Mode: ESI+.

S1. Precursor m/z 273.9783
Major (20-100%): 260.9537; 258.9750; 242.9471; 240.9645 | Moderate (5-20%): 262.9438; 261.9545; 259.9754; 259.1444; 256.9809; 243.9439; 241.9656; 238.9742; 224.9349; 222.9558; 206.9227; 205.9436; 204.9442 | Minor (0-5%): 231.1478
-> Reads as inorganic or metal-containing ion. Observed at 7.8 min.

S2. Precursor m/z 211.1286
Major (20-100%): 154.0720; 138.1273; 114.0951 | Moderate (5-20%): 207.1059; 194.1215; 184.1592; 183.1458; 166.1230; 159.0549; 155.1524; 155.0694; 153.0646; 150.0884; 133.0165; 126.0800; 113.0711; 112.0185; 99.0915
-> Small ions: 99.0915 C5H11N2+. No formula scored well. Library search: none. Observed at 8.7 min.

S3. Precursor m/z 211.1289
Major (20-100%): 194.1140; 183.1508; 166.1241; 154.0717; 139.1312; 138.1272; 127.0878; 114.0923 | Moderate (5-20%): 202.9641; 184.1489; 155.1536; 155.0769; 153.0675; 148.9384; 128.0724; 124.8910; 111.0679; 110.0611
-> No formula scored well. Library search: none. Observed at 8.7 min.

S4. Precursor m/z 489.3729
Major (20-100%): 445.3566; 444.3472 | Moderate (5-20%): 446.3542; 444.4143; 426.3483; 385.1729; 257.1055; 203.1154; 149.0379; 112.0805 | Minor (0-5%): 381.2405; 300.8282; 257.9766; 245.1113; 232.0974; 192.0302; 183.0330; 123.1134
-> Neutral losses: CH3NO to 444.3472. Candidate ion formulas, none certain: C26H53N2O4S+ 0.09. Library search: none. Observed at 9.5 min.

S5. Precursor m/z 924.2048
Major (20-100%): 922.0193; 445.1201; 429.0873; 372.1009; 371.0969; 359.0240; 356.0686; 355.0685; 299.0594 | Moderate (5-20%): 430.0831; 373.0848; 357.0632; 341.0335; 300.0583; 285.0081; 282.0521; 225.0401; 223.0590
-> Reads as siloxane background ion. Observed at 11.0 min.

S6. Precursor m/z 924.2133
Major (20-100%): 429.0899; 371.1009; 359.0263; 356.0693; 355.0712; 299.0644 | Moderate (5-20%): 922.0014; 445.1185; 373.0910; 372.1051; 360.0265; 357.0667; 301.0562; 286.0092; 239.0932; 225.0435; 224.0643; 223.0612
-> Reads as siloxane background ion. Observed at 11.0 min.

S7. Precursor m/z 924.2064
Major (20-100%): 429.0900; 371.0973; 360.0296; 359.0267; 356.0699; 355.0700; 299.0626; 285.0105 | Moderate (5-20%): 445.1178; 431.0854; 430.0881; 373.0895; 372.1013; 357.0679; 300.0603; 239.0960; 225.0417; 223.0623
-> Reads as siloxane background ion. Observed at 11.2 min.

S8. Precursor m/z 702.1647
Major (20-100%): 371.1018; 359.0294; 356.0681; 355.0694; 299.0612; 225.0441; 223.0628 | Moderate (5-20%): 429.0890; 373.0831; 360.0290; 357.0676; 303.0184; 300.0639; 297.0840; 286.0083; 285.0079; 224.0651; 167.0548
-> Reads as siloxane background ion. Observed at 11.9 min.

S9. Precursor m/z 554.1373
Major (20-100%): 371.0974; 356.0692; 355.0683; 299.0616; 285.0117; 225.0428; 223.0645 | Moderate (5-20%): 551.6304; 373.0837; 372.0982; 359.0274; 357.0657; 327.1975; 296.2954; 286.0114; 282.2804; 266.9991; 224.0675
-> Reads as siloxane background ion. Observed at 12.1 min.

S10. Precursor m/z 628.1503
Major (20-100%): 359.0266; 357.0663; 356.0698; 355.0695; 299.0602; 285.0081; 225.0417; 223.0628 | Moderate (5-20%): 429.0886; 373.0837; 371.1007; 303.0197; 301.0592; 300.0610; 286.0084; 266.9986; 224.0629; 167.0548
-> Reads as siloxane background ion. Observed at 12.4 min.

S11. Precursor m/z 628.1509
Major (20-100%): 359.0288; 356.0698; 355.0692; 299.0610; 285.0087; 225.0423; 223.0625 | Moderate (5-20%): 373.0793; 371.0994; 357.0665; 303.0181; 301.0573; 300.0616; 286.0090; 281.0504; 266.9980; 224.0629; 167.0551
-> Reads as siloxane background ion. Observed at 12.5 min.

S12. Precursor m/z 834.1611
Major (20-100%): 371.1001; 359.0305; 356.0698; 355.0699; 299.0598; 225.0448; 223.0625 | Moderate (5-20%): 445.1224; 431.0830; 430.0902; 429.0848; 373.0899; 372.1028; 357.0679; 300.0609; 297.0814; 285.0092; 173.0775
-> Reads as siloxane background ion. Observed at 12.7 min.

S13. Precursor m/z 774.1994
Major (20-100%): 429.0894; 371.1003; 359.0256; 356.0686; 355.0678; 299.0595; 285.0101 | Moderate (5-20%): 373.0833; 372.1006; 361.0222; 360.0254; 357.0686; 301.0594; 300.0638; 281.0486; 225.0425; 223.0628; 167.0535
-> Reads as siloxane background ion. Observed at 13.0 min.

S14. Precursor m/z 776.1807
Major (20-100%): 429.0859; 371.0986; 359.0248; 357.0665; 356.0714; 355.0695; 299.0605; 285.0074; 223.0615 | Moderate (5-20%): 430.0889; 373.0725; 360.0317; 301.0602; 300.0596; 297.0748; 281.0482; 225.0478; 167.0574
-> Reads as siloxane background ion. Observed at 13.2 min.

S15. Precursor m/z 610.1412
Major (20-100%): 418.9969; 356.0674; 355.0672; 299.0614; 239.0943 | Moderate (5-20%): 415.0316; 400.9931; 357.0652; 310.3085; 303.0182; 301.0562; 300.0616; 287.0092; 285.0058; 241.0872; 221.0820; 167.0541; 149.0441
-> Reads as siloxane background ion. Observed at 13.2 min.

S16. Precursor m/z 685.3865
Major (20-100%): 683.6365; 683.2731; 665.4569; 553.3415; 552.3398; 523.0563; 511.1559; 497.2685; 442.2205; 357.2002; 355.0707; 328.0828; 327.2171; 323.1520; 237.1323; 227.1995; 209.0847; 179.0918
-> Reads as siloxane background ion. A better scan would help confirm this. Observed at 13.3 min.

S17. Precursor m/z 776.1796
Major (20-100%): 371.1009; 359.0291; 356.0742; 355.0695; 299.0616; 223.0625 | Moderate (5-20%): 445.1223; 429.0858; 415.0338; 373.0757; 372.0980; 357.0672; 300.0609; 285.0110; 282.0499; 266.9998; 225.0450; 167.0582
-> Reads as siloxane background ion. Observed at 13.4 min.

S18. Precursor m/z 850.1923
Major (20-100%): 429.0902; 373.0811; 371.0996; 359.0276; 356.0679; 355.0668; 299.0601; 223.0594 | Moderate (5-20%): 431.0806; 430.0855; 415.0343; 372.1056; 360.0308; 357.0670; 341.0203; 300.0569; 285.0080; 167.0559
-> Reads as siloxane background ion. Observed at 13.5 min.

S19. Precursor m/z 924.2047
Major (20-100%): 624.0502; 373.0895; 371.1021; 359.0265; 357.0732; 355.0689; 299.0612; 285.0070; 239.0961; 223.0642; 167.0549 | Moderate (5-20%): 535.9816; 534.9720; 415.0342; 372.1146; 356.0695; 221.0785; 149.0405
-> Reads as siloxane background ion. A better scan would help confirm this. Observed at 13.5 min.

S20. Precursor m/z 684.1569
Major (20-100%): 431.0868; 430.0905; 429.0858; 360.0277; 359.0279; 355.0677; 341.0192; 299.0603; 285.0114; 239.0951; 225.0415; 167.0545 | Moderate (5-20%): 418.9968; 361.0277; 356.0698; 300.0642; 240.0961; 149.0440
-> Reads as siloxane background ion. Observed at 13.6 min.

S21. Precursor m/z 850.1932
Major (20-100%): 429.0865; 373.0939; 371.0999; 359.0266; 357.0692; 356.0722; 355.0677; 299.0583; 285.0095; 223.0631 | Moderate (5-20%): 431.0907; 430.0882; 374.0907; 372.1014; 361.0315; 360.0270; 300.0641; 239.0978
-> Reads as siloxane background ion. Observed at 14.0 min.

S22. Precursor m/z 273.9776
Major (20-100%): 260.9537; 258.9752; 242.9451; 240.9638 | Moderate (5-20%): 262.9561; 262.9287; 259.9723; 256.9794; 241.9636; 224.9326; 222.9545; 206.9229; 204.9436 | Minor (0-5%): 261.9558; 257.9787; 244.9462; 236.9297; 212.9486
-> Reads as inorganic or metal-containing ion. Observed at 18.0 min.

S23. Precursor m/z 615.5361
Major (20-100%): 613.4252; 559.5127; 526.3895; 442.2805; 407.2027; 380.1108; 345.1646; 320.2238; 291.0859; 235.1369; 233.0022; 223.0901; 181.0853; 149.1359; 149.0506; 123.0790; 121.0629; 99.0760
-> Ion formula probably C40H71O4+. Observed at 19.4 min.

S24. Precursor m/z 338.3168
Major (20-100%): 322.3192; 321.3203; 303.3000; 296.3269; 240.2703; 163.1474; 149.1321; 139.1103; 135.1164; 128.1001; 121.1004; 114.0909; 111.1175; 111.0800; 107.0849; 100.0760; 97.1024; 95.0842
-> Small ions: 111.1175 C8H15+, 97.1024 C7H13+. No formula scored well. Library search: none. Observed at 19.6 min.

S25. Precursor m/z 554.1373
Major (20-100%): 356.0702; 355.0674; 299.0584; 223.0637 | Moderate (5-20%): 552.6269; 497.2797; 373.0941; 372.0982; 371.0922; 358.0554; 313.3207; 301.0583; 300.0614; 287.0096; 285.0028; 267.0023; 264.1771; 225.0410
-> Reads as siloxane background ion. A better scan would help confirm this. Observed at 20.0 min.

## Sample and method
Source given for the study: Colostethus panamansis
Mass spectrometer: maXis
Study design: Bacterial isolates cultured from the skin of Panamanian rocket frogs were extracted and profiled by LC-MS/MS to map metabolites onto a 3D frog model. Isolates come from dorsal and ventral body regions of four frogs. Controls include an R2A medium blank and pure compounds.
Sample: medium: R2A broth; extract: ethyl acetate; setting: dorsal skin
Title: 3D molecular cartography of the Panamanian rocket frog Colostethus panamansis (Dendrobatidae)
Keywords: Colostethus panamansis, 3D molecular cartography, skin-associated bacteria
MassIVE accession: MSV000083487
